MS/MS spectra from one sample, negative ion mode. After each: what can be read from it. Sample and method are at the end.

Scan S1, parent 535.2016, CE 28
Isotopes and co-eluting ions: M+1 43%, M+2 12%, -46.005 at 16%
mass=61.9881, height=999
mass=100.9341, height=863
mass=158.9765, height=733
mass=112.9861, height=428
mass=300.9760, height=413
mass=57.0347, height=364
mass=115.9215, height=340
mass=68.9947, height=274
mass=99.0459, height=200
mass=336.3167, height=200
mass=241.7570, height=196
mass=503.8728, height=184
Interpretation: Small ions: 99.0459 C5H7O2-, 57.0347 C3H5O-. It comes off at 155 s.

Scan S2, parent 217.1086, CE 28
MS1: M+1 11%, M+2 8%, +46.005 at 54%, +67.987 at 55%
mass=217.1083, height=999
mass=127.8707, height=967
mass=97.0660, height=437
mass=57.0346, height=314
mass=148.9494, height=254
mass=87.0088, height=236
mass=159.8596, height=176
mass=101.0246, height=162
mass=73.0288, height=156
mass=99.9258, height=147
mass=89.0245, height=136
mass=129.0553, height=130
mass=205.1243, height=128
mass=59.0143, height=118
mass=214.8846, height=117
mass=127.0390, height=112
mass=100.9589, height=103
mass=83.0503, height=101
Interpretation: Ion formula C10H17O5-; adduct and structure open. It comes off at 159 s.

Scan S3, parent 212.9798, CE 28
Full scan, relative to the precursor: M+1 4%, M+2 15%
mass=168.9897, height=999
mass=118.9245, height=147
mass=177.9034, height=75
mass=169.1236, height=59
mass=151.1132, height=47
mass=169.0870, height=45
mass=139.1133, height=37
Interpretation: Precursor loses CO2 to 168.9897. Likely PFBA, O=C(O)C(F)(F)C(F)(F)C(F)(F)F or a close isomer (C4HF7O2, [M-H]-). Estimated probability 0.85. It comes off at 162 s.
Ranked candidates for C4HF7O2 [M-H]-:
49% PFBA, O=C(O)C(F)(F)C(F)(F)C(F)(F)F
51% not listed

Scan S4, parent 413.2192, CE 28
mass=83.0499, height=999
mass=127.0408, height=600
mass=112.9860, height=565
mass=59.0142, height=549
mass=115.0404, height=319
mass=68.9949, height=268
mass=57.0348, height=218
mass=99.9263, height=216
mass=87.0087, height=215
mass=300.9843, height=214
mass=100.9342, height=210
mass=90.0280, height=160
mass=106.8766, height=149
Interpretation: Best ion formula, uncertain: C21H33O8-. Estimated probability 0.60. The spectrum may be mixed. It comes off at 163 s.

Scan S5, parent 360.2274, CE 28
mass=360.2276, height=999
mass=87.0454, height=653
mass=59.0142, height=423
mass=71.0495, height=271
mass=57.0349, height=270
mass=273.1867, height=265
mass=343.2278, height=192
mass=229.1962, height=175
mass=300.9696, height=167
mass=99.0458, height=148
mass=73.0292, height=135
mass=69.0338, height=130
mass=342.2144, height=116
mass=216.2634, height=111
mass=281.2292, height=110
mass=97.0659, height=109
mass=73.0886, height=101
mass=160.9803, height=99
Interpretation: Best ion formula, uncertain: C22H31O4-. What was isolated is the M+1 isotope of that ion. Estimated probability 0.63. It comes off at 166 s.

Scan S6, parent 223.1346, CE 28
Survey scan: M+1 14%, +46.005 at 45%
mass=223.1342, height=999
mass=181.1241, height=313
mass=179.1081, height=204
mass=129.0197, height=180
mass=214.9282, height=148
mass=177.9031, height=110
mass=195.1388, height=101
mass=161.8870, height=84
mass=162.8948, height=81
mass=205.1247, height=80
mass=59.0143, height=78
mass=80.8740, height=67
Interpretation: Precursor loses H2O to 205.1247, CO to 195.1388, C2H2O to 181.1241. Best ion formula, uncertain: C13H19O3-. A better scan would help confirm this. Estimated probability 0.85. It comes off at 168 s.

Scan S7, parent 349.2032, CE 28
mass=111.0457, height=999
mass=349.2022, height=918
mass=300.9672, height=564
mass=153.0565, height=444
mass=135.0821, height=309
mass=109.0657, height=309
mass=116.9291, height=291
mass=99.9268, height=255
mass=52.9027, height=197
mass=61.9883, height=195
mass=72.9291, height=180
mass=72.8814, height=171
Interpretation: Best ion formula, uncertain: C20H29O5-. Estimated probability 0.85. The spectrum may be mixed. It comes off at 169 s.

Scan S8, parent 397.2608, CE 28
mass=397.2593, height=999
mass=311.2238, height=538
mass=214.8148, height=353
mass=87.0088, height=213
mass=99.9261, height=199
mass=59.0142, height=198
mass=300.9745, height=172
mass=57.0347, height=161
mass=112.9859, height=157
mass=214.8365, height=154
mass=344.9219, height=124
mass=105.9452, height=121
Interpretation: Best ion formula, uncertain: C22H37O6-. The spectrum may be mixed. It comes off at 172 s.

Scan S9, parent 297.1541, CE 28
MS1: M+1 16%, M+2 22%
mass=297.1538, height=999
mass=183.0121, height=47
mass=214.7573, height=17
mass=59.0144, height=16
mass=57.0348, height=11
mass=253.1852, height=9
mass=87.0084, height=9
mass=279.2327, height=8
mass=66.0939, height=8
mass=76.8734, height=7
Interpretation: Small ions: 87.0084 C3H3O3-, 59.0144 C2H3O2-, 57.0348 C3H5O-. It comes off at 173 s.

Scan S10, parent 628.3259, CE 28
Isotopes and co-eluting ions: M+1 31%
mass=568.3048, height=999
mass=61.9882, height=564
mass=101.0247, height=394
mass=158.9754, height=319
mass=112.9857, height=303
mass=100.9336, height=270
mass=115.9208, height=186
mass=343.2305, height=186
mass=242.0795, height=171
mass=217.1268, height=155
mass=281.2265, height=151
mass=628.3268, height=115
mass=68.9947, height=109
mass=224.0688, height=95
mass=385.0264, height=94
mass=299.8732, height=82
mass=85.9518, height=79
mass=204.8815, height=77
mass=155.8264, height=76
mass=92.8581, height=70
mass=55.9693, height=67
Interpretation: Precursor loses C2H4O2 to 568.3048. Small ions: 101.0247 C4H5O3-. It comes off at 174 s.

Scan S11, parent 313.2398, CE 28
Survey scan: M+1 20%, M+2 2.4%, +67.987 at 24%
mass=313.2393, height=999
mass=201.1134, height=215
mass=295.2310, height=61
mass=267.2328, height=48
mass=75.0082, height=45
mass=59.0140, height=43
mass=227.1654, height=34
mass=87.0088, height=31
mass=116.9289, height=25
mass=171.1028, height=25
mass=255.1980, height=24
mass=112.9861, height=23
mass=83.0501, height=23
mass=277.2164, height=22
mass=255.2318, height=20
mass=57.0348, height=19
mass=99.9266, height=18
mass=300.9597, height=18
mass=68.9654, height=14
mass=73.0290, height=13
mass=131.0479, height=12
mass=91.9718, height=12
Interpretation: Best ion formula, uncertain: C18H33O4-. Estimated probability 0.80. It comes off at 175 s.

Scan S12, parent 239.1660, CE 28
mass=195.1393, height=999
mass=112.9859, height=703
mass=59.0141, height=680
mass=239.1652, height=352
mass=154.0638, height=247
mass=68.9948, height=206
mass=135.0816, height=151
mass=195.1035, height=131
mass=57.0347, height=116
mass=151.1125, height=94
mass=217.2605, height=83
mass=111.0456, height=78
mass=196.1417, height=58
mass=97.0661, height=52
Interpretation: Best ion formula, uncertain: C14H23O3-. Estimated probability 0.59. The spectrum may be mixed. It comes off at 181 s.

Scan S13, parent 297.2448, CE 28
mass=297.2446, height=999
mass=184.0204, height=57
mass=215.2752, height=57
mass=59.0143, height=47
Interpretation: Ion formula C18H33O3-; adduct and structure open. A better scan would help confirm this. The spectrum may be mixed. It comes off at 182 s.

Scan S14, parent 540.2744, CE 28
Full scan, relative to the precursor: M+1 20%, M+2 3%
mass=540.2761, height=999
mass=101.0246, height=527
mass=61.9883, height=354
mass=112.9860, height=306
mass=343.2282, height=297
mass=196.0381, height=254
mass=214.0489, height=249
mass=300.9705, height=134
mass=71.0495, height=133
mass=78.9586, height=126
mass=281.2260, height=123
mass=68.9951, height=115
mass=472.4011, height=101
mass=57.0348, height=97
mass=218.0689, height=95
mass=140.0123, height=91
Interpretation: Best ion formula, uncertain: C27H43NO8P-. This spectrum alone may not be enough to confirm it. Estimated probability 0.81. It comes off at 183 s.

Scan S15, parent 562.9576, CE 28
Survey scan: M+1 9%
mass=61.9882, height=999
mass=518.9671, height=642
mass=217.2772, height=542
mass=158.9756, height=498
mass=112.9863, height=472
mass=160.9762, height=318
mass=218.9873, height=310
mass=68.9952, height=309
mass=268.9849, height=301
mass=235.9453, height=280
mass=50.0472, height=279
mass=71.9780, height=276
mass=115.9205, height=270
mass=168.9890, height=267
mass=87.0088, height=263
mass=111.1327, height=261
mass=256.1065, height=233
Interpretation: Likely inorganic or metal-containing ion. A better scan would help confirm this. Estimated probability 0.78. It comes off at 184 s.

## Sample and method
Sample origin: Mus musculus
MS platform: Thermo Q Exactive HF hybrid Orbitrap
Medium: standard chow diet
Material: liver
Study: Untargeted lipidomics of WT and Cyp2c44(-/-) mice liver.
